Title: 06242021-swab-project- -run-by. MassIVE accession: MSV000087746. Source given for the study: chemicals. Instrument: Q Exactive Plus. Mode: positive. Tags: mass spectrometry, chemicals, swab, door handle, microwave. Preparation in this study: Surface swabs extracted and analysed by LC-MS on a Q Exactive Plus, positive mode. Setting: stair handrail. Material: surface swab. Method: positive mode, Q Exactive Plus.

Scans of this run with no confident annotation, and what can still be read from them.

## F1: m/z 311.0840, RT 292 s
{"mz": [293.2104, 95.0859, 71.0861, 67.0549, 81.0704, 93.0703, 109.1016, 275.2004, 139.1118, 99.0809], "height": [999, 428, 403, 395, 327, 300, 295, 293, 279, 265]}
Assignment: Small ions: 109.1016 C8H13+, 99.0809 C6H11O+, 95.0859 C7H11+, 93.0703 C7H9+, 81.0704 C6H9+.

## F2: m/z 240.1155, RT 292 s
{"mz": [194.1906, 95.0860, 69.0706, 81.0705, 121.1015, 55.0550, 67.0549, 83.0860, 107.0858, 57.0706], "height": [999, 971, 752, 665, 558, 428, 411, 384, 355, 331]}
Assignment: Best ion formula, uncertain: C13H19ClNO+. This scan alone may not settle the call. Confidence 0.78.
Annotated peaks: 121.1015 = C9H13+ (loss of C4H6ClNO); 107.0858 = C8H11+ (loss of C5H8ClNO); 95.0860 = C7H11+ (loss of C6H8ClNO); 83.0860 = C6H11+ (loss of C7H8ClNO); 81.0705 = C6H9+ (loss of C7H10ClNO); 69.0706 = C5H9+ (loss of C8H10ClNO); 67.0549 = C5H7+ (loss of C8H12ClNO); 57.0706 = C4H9+ (loss of C9H10ClNO); 55.0550 = C4H7+ (loss of C9H12ClNO)

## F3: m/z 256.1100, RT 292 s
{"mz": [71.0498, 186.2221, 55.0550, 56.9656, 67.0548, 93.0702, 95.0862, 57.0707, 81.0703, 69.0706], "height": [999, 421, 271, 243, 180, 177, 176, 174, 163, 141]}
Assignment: Small ions: 93.0702 C7H9+, 81.0703 C6H9+.

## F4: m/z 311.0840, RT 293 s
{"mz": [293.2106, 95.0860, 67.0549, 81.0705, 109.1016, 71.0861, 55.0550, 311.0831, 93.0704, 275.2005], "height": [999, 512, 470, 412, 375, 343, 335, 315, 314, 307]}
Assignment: Small ions: 109.1016 C8H13+, 95.0860 C7H11+, 93.0704 C7H9+.

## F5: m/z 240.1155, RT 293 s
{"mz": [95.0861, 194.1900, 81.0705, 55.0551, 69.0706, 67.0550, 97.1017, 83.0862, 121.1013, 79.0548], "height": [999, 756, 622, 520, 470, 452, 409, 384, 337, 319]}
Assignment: Best ion formula, uncertain: C13H19ClNO+. This scan alone may not settle the call. Confidence 0.78.
Annotated peaks: 121.1013 = C9H13+ (loss of C4H6ClNO); 97.1017 = C7H13+ (loss of C6H6ClNO); 95.0861 = C7H11+ (loss of C6H8ClNO); 83.0862 = C6H11+ (loss of C7H8ClNO); 81.0705 = C6H9+ (loss of C7H10ClNO); 79.0548 = C6H7+ (loss of C7H12ClNO); 69.0706 = C5H9+ (loss of C8H10ClNO); 67.0550 = C5H7+ (loss of C8H12ClNO); 55.0551 = C4H7+ (loss of C9H12ClNO)

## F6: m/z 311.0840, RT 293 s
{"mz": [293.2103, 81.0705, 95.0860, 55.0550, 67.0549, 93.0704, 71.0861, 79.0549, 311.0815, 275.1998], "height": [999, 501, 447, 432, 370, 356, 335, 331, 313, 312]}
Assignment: Small ions: 95.0860 C7H11+, 93.0704 C7H9+.

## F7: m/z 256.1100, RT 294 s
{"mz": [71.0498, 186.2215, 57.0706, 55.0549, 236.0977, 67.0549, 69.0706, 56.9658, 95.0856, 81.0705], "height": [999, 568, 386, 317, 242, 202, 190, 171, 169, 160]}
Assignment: Small ions: 95.0856 C7H11+.

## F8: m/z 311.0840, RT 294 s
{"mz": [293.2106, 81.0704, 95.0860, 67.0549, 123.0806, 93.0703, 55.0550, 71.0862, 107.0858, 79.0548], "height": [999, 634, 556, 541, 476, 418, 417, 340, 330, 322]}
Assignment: Small ions: 107.0858 C8H11+, 95.0860 C7H11+, 93.0703 C7H9+, 81.0704 C6H9+.
